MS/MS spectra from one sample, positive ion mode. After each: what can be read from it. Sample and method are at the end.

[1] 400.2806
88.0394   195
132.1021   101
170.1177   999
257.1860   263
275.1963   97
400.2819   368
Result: Fragments with one fitting formula: 170.1177 C9H16NO2+, 132.1021 C6H14NO2+, 88.0394 C3H6NO2+. No confident formula. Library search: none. Retention time: 7.0 min.

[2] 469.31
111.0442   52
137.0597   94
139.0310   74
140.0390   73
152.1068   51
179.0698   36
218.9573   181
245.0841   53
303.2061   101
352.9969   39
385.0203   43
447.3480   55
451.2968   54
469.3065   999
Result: Fragments with one fitting formula: 111.0442 C6H7O2+. No confident formula. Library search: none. Retention time: 7.0 min.

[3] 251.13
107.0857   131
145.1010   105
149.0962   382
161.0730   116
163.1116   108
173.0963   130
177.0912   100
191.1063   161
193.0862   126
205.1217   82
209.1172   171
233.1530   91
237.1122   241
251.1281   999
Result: Fragments with one fitting formula: 145.1010 C11H13+, 107.0857 C8H11+. No confident formula. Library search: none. Retention time: 7.0 min.

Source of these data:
Source given for the study: environmental samples
MS platform: Q Exactive
Preparation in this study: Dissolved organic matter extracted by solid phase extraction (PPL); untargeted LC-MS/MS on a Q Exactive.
Run details: extract: solid phase extraction PPL; setting: coral reef incubation experiment; material: coral reef dissolved organic matter (PPL extract)
Study: Coral reef DOM - REACTOME Hawaii 2017
Accession: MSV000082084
